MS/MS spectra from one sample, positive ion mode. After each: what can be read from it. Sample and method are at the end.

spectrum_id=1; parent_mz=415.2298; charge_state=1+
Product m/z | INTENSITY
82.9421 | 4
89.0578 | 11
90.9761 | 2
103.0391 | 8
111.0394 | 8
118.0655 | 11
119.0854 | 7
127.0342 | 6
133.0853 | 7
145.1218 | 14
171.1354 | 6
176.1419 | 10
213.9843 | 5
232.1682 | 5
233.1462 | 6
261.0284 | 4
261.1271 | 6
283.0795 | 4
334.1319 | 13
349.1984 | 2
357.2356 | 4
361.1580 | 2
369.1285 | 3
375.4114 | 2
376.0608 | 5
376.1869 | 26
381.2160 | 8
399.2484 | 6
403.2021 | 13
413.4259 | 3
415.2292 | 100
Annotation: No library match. No confident formula. RT 18.6 min.

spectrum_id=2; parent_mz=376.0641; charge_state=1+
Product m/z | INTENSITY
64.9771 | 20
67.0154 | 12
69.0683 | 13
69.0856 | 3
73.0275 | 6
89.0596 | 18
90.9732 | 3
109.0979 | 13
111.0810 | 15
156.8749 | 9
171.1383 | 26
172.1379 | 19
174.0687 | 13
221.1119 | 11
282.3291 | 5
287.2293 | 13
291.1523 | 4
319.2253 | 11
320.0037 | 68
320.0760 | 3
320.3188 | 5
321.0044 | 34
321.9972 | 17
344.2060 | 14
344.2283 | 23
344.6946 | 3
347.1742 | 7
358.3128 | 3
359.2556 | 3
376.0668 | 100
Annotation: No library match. No confident formula. RT 18.6 min.

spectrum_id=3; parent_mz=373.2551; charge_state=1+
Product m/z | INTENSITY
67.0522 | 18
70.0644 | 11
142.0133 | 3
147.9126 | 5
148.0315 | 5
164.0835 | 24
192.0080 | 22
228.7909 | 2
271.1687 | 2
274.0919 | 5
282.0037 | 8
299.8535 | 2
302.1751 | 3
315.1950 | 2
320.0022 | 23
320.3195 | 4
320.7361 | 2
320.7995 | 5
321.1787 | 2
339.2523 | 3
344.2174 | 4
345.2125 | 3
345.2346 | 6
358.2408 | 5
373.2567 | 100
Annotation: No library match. No confident formula. RT 18.6 min.

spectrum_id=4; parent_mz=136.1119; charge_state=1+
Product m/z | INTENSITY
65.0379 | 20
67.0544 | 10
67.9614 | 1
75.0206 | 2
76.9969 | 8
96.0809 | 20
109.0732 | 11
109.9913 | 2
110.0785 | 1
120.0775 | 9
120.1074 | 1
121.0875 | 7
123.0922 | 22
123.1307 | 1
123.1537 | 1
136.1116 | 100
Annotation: Fragments: 96.0809 C6H10N+, 67.0544 C5H7+, 65.0379 C5H5+. Composition C9H14N+; not identified further. RT 18.7 min.

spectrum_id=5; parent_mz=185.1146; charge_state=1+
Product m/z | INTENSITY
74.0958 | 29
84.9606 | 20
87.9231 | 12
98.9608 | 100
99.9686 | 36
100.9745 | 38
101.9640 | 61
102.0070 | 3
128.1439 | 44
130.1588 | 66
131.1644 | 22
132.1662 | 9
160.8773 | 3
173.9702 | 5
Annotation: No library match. No confident formula. RT 18.7 min.

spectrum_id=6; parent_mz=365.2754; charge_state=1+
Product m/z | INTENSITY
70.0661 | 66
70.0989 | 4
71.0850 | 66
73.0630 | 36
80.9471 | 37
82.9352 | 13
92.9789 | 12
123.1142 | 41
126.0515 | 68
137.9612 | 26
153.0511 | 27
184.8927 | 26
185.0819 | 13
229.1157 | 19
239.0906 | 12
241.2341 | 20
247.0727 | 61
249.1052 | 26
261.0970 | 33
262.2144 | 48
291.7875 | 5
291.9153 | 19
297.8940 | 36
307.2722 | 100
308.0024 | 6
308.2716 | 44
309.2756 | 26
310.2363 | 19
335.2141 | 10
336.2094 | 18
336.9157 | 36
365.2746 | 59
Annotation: Tentative composition C19H38N2NaO3+. This scan alone may not settle the call. RT 18.7 min.

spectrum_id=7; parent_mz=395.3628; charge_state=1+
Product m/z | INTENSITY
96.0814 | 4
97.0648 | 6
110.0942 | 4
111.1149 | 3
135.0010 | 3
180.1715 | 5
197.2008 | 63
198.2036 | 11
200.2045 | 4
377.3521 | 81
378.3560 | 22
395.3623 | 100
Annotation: Tentative composition C24H47N2O2+. This scan alone may not settle the call. RT 18.7 min.
Chance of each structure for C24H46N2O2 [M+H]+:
1,14-diazacyclohexacosane-2,15-dione, O=C1CCCCCCCCCCCNC(=O)CCCCCCCCCCCN1, p=0.25
none of these, p=0.75

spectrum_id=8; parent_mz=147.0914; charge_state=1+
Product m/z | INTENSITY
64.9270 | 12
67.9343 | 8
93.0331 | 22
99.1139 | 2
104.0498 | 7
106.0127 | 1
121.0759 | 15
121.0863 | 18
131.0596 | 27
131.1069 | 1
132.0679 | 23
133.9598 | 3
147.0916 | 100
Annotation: Peaks explained: 131.0596 C8H7N2+, 121.0759 C7H9N2+. [M+H]+ of C9H10N2; a weak lead is Dimethylbenzimidazole, Cc1cc2nc[nH]c2cc1C or something close to it. RT 18.7 min.
Chance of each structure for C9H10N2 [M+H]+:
Dimethylbenzimidazole, Cc1cc2nc[nH]c2cc1C, p=0.43
none of these, p=0.57

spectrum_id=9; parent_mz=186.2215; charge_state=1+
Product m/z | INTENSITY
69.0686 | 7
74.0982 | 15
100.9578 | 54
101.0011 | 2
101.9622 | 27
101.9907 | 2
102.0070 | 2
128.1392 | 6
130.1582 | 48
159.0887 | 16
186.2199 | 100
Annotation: Composition C12H28N+; not identified further. RT 18.8 min.

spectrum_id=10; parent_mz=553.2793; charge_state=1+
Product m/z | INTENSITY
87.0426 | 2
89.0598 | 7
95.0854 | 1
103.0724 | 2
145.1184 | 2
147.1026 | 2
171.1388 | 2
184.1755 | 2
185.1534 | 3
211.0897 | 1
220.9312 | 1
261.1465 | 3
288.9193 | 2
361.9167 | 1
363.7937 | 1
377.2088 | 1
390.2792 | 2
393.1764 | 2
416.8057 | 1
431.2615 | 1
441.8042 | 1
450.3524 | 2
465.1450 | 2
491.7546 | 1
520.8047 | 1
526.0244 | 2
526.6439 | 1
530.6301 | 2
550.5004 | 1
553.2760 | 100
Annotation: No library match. No confident formula. RT 18.8 min.

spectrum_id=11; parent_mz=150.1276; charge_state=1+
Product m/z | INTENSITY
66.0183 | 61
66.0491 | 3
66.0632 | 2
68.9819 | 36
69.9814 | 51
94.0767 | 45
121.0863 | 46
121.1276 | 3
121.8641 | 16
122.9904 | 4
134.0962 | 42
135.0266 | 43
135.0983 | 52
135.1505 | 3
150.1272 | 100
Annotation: Tentative composition C10H16N+. Much of the strong signal is not assigned to this ion. RT 18.8 min.

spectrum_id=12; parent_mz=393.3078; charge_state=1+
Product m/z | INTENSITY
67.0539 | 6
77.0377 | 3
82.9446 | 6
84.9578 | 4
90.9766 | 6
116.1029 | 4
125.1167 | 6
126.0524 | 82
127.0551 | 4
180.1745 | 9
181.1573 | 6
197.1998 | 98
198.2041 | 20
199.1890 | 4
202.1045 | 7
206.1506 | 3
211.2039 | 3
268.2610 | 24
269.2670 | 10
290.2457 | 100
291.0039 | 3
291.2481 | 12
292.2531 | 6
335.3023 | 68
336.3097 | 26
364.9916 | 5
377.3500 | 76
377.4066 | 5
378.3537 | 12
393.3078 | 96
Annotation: [M+Na]+ of C21H42N2O3; a weak lead is Myristamidopropyl betaine, CCCCCCCCCCCCCC(=O)NCCC[N+](C)(C)CC(=O)[O-] or something close to it. Likely class: Carboxylic acids and derivatives. This scan alone may not settle the call. RT 18.9 min.
Chance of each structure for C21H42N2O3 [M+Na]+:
Myristamidopropyl betaine, CCCCCCCCCCCCCC(=O)NCCC[N+](C)(C)CC(=O)[O-], p=0.67
none of these, p=0.33

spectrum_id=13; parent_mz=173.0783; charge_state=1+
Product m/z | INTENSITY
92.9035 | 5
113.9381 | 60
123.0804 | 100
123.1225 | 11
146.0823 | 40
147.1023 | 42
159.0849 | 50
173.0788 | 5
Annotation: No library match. No confident formula. RT 18.9 min.

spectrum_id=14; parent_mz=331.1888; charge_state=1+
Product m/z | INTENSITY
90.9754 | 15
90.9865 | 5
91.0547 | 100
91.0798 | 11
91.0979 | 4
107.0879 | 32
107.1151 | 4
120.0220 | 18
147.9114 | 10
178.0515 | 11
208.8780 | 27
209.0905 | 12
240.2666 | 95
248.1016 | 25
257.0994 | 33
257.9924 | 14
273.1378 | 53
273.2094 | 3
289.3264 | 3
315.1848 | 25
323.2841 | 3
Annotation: Tentative composition C20H27O4+. This scan alone may not settle the call. Much of the strong signal is not assigned to this ion. RT 18.9 min.

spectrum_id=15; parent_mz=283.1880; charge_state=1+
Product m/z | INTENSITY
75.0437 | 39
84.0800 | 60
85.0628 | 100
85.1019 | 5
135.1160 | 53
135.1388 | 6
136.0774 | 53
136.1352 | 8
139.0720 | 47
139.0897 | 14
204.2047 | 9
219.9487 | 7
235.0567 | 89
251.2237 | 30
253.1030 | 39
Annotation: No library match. No confident formula. RT 19.0 min.

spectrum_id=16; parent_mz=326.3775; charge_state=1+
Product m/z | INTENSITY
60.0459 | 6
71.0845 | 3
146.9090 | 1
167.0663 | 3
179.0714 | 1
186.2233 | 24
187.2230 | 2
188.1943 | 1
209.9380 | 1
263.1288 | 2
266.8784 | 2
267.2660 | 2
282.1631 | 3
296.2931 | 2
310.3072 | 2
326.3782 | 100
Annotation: Tentative composition C22H48N+. RT 19.0 min.

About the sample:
Source: Homo sapiens
MS platform: 6540 Q-TOF LC/MS
This injection: material: MAIT cells (CD161+ TCR Va7.2+), intracellular extract; treatment: IL-12/IL-18 cytokines; time: 16 h
Data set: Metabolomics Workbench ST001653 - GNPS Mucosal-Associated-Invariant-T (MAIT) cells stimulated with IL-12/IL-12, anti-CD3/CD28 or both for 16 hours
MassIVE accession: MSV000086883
